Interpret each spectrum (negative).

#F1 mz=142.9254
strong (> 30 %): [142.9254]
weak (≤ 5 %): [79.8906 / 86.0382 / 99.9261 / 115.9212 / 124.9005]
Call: Tentative composition C3BrN2-. This scan alone may not settle the call. Retention 745 s. CE 40.

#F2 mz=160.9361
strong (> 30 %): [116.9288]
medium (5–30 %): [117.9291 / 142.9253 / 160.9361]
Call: Likely inorganic or metal-containing ion. Retention 744 s. CE 40.

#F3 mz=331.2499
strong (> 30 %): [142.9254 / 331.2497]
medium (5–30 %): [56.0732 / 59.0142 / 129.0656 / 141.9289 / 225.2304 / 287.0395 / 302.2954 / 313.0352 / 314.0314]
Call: Tentative composition C18H35O5-. This ion alone may not settle the call. Much of the strong signal is not assigned to this ion. The spectrum may be mixed. Retention 742 s. CE 40.

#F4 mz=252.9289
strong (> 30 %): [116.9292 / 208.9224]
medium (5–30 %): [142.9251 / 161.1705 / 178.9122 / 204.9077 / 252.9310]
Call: Likely inorganic or metal-containing ion. The spectrum may be mixed. Retention 741 s. CE 40.

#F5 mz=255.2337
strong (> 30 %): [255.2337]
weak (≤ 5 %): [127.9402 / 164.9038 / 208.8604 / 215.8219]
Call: The ion is C16H31O2-. Retention 746 s. CE 40.

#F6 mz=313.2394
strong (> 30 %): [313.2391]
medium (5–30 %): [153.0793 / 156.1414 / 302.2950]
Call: The ion is C18H33O4-. Retention 740 s. CE 40.

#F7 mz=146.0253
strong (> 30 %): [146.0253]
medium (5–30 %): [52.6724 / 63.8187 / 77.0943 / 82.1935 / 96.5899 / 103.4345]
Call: Tentative composition C8H4NO2-. This scan alone may not settle the call. Retention 747 s. CE 40.

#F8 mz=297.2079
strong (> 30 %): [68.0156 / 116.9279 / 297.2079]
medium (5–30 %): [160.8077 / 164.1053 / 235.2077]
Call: Tentative composition C17H29O4-. Retention 747 s. CE 40.

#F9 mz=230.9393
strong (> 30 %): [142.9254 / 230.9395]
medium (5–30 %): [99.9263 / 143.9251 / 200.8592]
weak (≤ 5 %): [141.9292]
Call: Likely inorganic or metal-containing ion. Retention 741 s. CE 40.

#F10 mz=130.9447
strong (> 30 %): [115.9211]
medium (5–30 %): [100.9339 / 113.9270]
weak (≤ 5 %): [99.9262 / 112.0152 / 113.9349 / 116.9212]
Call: Likely inorganic or metal-containing ion. Retention 738 s. CE 40.

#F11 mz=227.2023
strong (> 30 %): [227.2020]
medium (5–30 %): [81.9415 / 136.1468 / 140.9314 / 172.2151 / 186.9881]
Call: The ion is C14H27O2-. Retention 741 s. CE 40.

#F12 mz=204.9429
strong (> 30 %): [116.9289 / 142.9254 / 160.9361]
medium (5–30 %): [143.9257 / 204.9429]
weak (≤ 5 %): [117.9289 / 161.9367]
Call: Likely inorganic or metal-containing ion. Retention 747 s. CE 40.

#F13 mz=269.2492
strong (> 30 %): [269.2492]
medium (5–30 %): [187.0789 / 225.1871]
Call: The ion is C17H33O2-. This scan alone may not settle the call. The spectrum may be mixed. Retention 742 s. CE 40.
Peak assignments: m/z 269.2492 precursor; m/z 225.1871 C14H25O2- (C3H8 lost)

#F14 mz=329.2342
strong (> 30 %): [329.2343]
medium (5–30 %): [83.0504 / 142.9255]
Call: Tentative composition C18H33O5-. This scan alone may not settle the call. Retention 743 s. CE 40.

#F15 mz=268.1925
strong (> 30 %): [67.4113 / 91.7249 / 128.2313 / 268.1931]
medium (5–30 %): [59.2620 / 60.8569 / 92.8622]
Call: Tentative composition C15H26NO3-. This scan alone may not settle the call. Much of the strong signal is not assigned to this ion. Retention 744 s. CE 40.

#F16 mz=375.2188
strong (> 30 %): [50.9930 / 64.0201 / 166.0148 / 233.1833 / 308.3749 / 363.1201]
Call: Tentative composition C22H31O5-. Much of the strong signal is not assigned to this ion. Retention 741 s. CE 40.

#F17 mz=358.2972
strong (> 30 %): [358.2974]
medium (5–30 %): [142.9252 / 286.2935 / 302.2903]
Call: Tentative composition C20H40NO4-. Retention 747 s. CE 40.

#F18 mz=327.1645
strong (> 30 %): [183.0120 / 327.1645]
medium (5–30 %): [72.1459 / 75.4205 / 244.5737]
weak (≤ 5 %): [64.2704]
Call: Ion C17H27O4S-, likely [M-H]- of C17H28O4S; structure open. Class: Benzene and substituted derivatives. This scan alone may not settle the call. Retention 740 s. CE 40.
Peak assignments: m/z 327.1645 precursor; m/z 183.0120 C8H7O3S-

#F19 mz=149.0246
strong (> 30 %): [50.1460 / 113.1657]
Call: Tentative composition C8H5O3-. This scan alone may not settle the call. Much of the strong signal is not assigned to this ion. Retention 748 s. CE 40.

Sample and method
Organism: Mus musculus
Mass spectrometer: Thermo Q Exactive HF hybrid Orbitrap
This injection: material: anterior cingulate cortex; genotype: FMR1 knockout; chromatography: Reversed phase; Thermo Hypersil GOLD aQ (100 x 2.1mm,1.9um); treatment: KO
Study: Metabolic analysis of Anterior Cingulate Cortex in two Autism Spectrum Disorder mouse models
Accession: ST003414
